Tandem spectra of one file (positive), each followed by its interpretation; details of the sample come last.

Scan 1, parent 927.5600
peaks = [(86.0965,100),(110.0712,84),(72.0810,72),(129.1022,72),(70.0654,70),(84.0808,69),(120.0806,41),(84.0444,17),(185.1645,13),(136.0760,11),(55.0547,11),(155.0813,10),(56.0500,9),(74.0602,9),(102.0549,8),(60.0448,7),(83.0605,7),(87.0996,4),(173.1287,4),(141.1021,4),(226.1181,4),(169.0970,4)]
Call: Small ions: 110.0712 C5H8N3+, 86.0965 C5H12N+, 72.0810 C4H10N+. It comes off at 4.5 min.

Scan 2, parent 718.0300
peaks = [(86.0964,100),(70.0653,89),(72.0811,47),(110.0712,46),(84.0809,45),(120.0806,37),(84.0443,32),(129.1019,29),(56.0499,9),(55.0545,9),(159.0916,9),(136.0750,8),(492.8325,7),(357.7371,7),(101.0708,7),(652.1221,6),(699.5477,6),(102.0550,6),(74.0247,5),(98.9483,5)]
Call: Small ions: 86.0964 C5H12N+, 72.0811 C4H10N+, 70.0653 C4H8N+. It comes off at 4.5 min.

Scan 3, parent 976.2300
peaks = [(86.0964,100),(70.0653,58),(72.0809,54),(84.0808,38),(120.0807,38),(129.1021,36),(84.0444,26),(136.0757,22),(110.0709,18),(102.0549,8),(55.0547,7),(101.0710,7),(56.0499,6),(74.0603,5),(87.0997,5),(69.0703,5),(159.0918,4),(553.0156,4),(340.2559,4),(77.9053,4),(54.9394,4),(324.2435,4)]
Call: Small ions: 86.0964 C5H12N+, 72.0809 C4H10N+, 70.0653 C4H8N+. It comes off at 5.4 min.

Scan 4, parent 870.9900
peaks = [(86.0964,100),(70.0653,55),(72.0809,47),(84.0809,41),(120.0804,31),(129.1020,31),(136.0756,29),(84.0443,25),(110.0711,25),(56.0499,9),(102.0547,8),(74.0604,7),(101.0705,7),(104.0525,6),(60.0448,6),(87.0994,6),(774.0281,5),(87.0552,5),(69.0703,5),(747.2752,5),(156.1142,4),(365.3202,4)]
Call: Small ions: 86.0964 C5H12N+, 72.0809 C4H10N+, 70.0653 C4H8N+. It comes off at 5.7 min.

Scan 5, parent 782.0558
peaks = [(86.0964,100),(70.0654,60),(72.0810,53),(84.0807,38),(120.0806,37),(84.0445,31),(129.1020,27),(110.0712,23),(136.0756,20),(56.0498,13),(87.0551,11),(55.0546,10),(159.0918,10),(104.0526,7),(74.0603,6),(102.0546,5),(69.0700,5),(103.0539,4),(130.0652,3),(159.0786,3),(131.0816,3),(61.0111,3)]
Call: Small ions: 86.0964 C5H12N+, 72.0810 C4H10N+, 70.0654 C4H8N+. It comes off at 5.4 min.

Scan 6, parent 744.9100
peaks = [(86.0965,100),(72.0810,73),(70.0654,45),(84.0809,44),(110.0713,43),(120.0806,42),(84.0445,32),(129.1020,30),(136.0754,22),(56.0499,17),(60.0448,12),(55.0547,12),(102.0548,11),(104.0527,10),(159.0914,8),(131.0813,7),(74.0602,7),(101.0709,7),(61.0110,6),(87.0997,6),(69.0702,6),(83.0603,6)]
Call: Small ions: 86.0965 C5H12N+, 72.0810 C4H10N+, 70.0654 C4H8N+. It comes off at 4.8 min.

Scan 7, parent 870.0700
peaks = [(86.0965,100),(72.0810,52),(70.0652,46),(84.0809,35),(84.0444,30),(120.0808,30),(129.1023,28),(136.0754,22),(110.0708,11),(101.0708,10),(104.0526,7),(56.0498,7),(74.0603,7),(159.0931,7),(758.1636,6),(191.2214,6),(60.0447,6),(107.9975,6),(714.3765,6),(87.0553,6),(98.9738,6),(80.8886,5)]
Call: Small ions: 86.0965 C5H12N+, 72.0810 C4H10N+, 70.0652 C4H8N+. It comes off at 5.9 min.

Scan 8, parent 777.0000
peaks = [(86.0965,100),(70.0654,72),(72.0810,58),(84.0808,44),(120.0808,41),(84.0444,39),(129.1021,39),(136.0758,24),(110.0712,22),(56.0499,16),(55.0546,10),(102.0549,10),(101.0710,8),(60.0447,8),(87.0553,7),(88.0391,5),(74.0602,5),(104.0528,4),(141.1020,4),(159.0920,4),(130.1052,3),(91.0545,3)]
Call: Small ions: 86.0965 C5H12N+, 72.0810 C4H10N+, 70.0654 C4H8N+. It comes off at 4.7 min.

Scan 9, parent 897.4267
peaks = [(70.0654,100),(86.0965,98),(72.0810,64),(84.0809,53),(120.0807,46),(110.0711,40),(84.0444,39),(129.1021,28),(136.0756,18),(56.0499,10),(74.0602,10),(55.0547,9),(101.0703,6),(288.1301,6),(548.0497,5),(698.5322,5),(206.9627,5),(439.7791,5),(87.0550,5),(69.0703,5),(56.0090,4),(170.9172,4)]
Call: Small ions: 86.0965 C5H12N+, 72.0810 C4H10N+, 70.0654 C4H8N+. It comes off at 4.5 min.

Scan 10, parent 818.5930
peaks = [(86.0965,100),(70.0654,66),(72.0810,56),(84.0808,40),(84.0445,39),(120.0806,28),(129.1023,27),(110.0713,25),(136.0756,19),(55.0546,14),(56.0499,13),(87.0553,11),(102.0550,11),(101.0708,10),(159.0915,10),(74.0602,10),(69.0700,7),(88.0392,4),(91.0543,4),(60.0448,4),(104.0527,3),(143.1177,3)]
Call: Small ions: 86.0965 C5H12N+, 72.0810 C4H10N+, 70.0654 C4H8N+. It comes off at 4.7 min.

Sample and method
Organism or sample type: Mus musculus
Mass spectrometer: Q Exactive
Study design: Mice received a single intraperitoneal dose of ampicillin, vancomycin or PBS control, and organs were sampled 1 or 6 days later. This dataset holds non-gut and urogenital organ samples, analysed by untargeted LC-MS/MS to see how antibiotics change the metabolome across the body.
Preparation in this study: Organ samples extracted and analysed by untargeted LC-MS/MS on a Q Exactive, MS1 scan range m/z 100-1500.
Run details: sex: female; material: brain
Data set: ABX 3D Mouse Plates 22-28
MassIVE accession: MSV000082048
